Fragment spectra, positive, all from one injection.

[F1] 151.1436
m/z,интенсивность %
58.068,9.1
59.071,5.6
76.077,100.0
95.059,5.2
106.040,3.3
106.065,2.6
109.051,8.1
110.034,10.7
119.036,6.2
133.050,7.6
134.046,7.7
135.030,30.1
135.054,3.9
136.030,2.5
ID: Ion formula probably C6H19N2O2+. This spectrum alone may not be enough to confirm it. RT = 0.3 min

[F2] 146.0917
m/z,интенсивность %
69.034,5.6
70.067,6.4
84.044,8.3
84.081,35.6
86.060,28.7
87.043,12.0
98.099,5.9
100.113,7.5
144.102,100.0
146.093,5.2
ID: Ion formula probably C5H12N3O2+. This spectrum alone may not be enough to confirm it. Some main peaks are unassigned, so the spectrum may be mixed. RT = 0.4 min

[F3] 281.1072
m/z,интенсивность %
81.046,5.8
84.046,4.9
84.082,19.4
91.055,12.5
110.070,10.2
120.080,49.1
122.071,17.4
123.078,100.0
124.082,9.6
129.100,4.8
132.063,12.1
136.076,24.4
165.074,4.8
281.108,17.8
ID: Small ions: 122.071 C6H8N3+, 120.080 C8H10N+, 110.070 C5H8N3+. Often a marker: 120.080 (phenylalanine immonium); isomers are possible. No confident formula. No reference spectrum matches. RT = 3.1 min

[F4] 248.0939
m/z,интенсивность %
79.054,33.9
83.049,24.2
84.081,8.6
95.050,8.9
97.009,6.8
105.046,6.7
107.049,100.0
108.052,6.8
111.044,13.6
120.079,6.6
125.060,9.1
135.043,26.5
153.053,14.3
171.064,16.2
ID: Ion formula probably C10H18NO4S+. RT = 3.1 min.
Peak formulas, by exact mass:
79.054 = C6H7+
83.049 = C5H7O+
107.049 = C7H7O+
111.044 = C6H7O2+
125.060 = C7H9O2+
135.043 = C8H7O2+
153.053 = C8H9O3+ (loss of C2H9NOS)
171.064 = C8H11O4+ (loss of C2H7NS)

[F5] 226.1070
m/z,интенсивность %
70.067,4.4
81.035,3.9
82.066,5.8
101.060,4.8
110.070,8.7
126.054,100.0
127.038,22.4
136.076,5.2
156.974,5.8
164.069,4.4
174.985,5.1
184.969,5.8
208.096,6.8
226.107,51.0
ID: Ion formula probably C11H16NO4+. A better scan would help confirm this. RT = 3.1 min.
Peak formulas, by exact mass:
82.066 = C5H8N+
101.060 = C5H9O2+
126.054 = C6H8NO2+
127.038 = C6H7O3+ (loss of C5H9NO)
208.096 = C11H14NO3+ (loss of H2O)
226.107 = C11H16NO4+ (precursor)

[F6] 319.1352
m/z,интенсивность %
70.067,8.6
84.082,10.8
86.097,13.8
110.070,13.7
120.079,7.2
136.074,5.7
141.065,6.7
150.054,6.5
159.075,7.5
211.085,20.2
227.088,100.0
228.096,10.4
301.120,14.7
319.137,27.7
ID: Small ions: 159.075 C6H11N2O3+, 120.079 C8H10N+, 110.070 C5H8N3+, 86.097 C5H12N+. No confident formula. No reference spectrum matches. RT = 3.2 min

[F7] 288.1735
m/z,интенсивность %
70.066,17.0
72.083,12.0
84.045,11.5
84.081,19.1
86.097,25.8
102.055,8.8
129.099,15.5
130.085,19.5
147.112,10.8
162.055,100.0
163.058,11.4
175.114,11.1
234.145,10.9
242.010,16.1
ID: Small ions: 147.112 C6H15N2O2+, 86.097 C5H12N+, 84.081 C5H10N+. Often a marker: 86.097 (leucine or isoleucine immonium), 84.081 (lysine or pipecolate immonium); isomers are possible. No confident formula. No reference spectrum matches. RT = 3.2 min

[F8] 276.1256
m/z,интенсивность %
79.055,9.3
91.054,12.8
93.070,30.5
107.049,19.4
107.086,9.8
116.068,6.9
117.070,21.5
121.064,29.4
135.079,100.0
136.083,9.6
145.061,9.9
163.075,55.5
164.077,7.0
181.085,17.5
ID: Ion formula probably C12H22NO4S+. RT = 3.7 min.
Peak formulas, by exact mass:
79.055 = C6H7+
91.054 = C7H7+
93.070 = C7H9+
107.049 = C7H7O+
107.086 = C8H11+
117.070 = C9H9+
121.064 = C8H9O+
135.079 = C9H11O+
163.075 = C10H11O2+
181.085 = C10H13O3+ (loss of C2H9NOS)

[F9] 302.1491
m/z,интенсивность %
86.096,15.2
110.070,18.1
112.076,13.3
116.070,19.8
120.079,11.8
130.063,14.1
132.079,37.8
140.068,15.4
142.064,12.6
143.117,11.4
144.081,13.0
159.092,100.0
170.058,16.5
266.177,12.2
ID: Likely trp-pro, NC(Cc1c[nH]c2ccccc12)C(=O)N1CCCC1C(=O)O or a close isomer (C16H19N3O3, [M+H]+). RT = 3.8 min.
Possible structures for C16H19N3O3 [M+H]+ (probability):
trp-pro, NC(Cc1c[nH]c2ccccc12)C(=O)N1CCCC1C(=O)O 0.73
none of these 0.27
Peak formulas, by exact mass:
86.096 = C5H12N+
110.070 = C5H8N3+
112.076 = C6H10NO+
116.070 = C5H10NO2+
132.079 = C9H10N+
142.064 = C10H8N+
143.117 = C7H15N2O+
144.081 = C10H10N+
159.092 = C10H11N2+

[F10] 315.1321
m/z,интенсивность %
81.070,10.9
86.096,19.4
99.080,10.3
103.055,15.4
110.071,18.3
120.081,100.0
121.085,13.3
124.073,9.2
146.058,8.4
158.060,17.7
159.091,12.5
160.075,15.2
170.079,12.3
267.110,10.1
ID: Small ions: 159.091 C10H11N2+, 120.081 C8H10N+, 103.055 C8H7+, 99.080 C6H11O+, 86.096 C5H12N+, 81.070 C6H9+. Often a marker: 120.081 (phenylalanine immonium), 86.096 (leucine or isoleucine immonium); isomers are possible. No confident formula. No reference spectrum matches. RT = 4.0 min

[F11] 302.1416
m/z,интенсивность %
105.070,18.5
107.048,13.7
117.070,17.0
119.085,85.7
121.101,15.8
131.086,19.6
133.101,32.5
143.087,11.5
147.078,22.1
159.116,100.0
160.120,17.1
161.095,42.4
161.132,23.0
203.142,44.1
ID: Ranked ion formulas (unconfirmed): C14H24NO4S+ (score 0.59, explains 84%); C17H21ClN3+ (score 0.38, explains 82%). If right, neutral C14H23NO4S, [M+H]+. If C14H24NO4S+: assigned ions: 203.142 C14H19O+, 161.132 C12H17+, 161.095 C11H13O+, 159.116 C12H15+, 143.087 C8H15S+, 133.101 C10H13+, 131.086 C10H11+, 121.101 C9H13+, 119.085 C9H11+, 117.070 C9H9+, 107.048 C7H7O+, 105.070 C8H9+. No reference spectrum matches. RT = 4.1 min

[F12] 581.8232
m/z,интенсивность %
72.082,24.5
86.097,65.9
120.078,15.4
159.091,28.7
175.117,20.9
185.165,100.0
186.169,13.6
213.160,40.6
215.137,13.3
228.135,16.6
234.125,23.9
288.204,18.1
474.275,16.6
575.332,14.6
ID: Small ions: 159.091 C10H11N2+, 86.097 C5H12N+. Often a marker: 159.091 (tryptophan immonium), 86.097 (leucine or isoleucine immonium); isomers are possible. No confident formula. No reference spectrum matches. RT = 4.5 min

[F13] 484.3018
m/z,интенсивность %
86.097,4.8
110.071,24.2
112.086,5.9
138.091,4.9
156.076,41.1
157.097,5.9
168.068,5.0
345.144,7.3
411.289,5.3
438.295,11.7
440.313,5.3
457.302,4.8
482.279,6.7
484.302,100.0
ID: Losses from the precursor: CO2 to 440.313, CH2O2 to 438.295. Small ions: 156.076 C6H10N3O2+, 138.091 C8H12NO+, 112.086 C5H10N3+, 86.097 C5H12N+. No confident formula. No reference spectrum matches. RT = 4.6 min

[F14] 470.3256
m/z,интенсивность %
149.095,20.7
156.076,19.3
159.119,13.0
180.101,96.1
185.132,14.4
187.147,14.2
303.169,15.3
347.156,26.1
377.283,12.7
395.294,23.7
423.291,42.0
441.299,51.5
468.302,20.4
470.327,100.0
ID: Losses from the precursor: C2H5NO2 to 395.294. Small ions: 156.076 C6H10N3O2+. No confident formula. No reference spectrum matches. RT = 4.7 min

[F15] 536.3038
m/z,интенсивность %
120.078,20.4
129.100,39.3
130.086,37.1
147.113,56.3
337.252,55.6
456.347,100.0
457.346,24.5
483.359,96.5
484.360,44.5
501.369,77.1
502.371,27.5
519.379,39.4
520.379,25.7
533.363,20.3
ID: Losses from the precursor: SO3 to 456.347. Small ions: 130.086 C6H12NO2+. No confident formula. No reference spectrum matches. RT = 4.9 min

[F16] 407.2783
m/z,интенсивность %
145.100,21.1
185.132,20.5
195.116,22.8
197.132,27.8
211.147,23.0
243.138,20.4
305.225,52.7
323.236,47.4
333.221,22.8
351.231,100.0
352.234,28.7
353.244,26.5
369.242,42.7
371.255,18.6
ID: The ion is C24H39O5+. RT = 5.2 min.
Peak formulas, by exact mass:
145.100 = C11H13+
185.132 = C14H17+
195.116 = C15H15+
197.132 = C15H17+
211.147 = C16H19+
305.225 = C23H29+
323.236 = C23H31O+ (loss of CH8O4)
353.244 = C24H33O2+ (loss of 3 H2O)
371.255 = C24H35O3+ (loss of 2 H2O)

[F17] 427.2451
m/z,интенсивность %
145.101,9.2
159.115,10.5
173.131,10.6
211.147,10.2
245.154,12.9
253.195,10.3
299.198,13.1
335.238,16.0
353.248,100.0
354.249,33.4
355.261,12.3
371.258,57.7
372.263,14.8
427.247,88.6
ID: Small ions: 173.131 C13H17+, 145.101 C11H13+. No confident formula. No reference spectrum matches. RT = 5.3 min

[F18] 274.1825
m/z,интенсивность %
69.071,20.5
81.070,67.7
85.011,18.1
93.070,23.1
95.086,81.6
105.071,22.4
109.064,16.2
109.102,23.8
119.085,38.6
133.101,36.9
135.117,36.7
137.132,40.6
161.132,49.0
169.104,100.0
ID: Ion formula probably C14H28NO2S+. RT = 5.3 min.
Peak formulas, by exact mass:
81.070 = C6H9+
85.011 = C4H5S+
93.070 = C7H9+
95.086 = C7H11+
109.064 = C7H9O+
119.085 = C9H11+
133.101 = C10H13+
135.117 = C10H15+
137.132 = C10H17+
161.132 = C12H17+
169.104 = C10H17S+

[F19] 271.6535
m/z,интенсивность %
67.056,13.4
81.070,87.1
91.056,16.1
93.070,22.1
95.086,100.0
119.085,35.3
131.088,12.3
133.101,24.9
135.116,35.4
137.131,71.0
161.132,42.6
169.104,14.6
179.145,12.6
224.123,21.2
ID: No confident formula. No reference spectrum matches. RT = 5.4 min

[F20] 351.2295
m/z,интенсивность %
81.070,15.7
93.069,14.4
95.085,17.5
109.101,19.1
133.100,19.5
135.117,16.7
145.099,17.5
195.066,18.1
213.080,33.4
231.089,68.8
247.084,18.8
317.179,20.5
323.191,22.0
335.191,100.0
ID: Ion formula probably C24H31O2+. Possibly formed in the source. Some main peaks are unassigned, so the spectrum may be mixed. RT = 6.1 min

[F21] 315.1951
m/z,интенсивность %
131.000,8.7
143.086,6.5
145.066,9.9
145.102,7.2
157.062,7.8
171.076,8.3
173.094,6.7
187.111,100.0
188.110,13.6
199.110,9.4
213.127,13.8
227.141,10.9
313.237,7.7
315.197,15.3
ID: [M+H]+ of C20H26O3; a weak lead is CC(C)c1ccc2c(c1)C(=O)CC1C(C)(C(=O)O)CCCC21C or something close to it. A better scan would help confirm this. RT = 6.8 min.
Possible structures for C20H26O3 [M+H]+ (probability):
CC(C)c1ccc2c(c1)C(=O)CC1C(C)(C(=O)O)CCCC21C 0.20
none of these 0.80
Peak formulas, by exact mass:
187.111 = C13H15O+
199.110 = C14H15O+
213.127 = C15H17O+
315.197 = C20H27O3+ (precursor)

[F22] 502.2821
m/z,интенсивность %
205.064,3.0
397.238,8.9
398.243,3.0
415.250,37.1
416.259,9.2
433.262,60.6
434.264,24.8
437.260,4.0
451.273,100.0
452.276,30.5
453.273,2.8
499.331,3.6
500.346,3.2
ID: Ranked ion formulas (unconfirmed): C25H44NO7S+ (score 0.52, explains 93%). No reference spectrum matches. RT = 7.4 min

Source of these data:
Species: Mus musculus
Acquired on: maXis
Preparation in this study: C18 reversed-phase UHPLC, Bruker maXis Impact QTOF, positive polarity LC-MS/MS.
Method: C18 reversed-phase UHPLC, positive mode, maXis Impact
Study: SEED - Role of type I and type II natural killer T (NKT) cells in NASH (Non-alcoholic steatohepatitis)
